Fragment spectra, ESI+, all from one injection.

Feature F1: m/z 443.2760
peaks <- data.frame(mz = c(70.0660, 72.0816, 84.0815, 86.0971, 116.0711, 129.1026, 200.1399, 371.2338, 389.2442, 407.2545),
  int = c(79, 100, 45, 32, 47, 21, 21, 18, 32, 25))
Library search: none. Tentative formulas, best first: C22H39N2O7+, score 0.65. Top candidate: [M+H]+ of C22H38N2O7. Precursor loses 2 H2O to 407.2545, 3 H2O to 389.2442. Low-mass fragments fit 116.0711 C5H10NO2+, 86.0971 C5H12N+, 84.0815 C5H10N+, 72.0816 C4H10N+, 70.0660 C4H8N+. Possible markers: 86.0971 (leucine or isoleucine immonium), 84.0815 (lysine or pipecolate immonium), 70.0660 (proline immonium). RT 7.9 min.

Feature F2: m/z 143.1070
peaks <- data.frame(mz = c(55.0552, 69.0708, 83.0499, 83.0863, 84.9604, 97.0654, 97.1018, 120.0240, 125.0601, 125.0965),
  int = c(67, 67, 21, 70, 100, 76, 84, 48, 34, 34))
Fragments: 125.0965 C8H13O+, 97.1018 C7H13+, 97.0654 C6H9O+, 83.0863 C6H11+, 69.0708 C5H9+, 55.0552 C4H7+. Likely formula C8H14O2 ([M+H]+, ion C8H15O2+). Estimated probability 0.82. RT 7.9 min.

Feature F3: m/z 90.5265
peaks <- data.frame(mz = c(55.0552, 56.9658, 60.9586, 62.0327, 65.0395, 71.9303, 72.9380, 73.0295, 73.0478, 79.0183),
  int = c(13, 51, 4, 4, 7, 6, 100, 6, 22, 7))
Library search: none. Formula: undetermined. RT 8.0 min.

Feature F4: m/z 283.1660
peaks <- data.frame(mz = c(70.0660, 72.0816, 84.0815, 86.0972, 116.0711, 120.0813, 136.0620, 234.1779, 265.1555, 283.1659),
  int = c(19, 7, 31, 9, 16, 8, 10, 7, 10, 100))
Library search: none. Tentative formulas, best first: C14H23N2O4+, score 0.81. Top candidate: [M+H]+ of C14H22N2O4. Precursor loses H2O to 265.1555. Low-mass fragments fit 120.0813 C8H10N+, 116.0711 C5H10NO2+, 86.0972 C5H12N+, 84.0815 C5H10N+, 72.0816 C4H10N+, 70.0660 C4H8N+. Possible markers: 120.0813 (phenylalanine immonium), 84.0815 (lysine or pipecolate immonium), 70.0660 (proline immonium). RT 8.0 min.

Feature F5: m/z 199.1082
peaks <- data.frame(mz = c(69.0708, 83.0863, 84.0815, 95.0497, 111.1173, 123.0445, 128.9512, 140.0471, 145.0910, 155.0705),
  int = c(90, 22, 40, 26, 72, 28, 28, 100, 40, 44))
Main product ions: 111.1173 C8H15+, 69.0708 C5H9+. Ion formula probably C9H15N2O3+. Possibly formed in the source. Estimated probability 0.86. RT 8.0 min.

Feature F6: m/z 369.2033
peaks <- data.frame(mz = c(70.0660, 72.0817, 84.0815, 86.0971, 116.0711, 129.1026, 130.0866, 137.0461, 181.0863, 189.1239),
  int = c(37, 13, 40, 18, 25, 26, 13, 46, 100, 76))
Main product ions: 189.1239 C8H17N2O3+, 181.0863 C10H13O3+, 84.0815 C5H10N+. Likely formula C18H28N2O6 ([M+H]+, ion C18H29N2O6+). Estimated probability 0.76. RT 8.0 min.

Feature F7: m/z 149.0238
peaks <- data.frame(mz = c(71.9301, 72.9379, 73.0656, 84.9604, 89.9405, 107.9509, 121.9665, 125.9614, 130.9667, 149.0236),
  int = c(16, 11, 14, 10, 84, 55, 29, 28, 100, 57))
Ion formula probably C8H5O3+. A better scan would help confirm this. Much of the strong signal is not assigned to this ion. RT 8.0 min.

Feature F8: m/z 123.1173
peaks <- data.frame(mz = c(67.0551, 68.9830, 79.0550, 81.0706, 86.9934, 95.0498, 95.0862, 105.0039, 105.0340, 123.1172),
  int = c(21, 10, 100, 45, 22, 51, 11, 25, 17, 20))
Composition C9H15+; not identified further. A better scan would help confirm this. Estimated probability 0.93. RT 8.0 min.

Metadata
Species: Mus musculus
Instrument: Q-Exactive
Study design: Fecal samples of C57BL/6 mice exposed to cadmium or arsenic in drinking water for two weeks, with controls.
Time: 2 weeks exposure
Strain: C57BL/6
Medium: drinking water
Material: feces
Method: nanoLC Q-Exactive positive DDA
Title: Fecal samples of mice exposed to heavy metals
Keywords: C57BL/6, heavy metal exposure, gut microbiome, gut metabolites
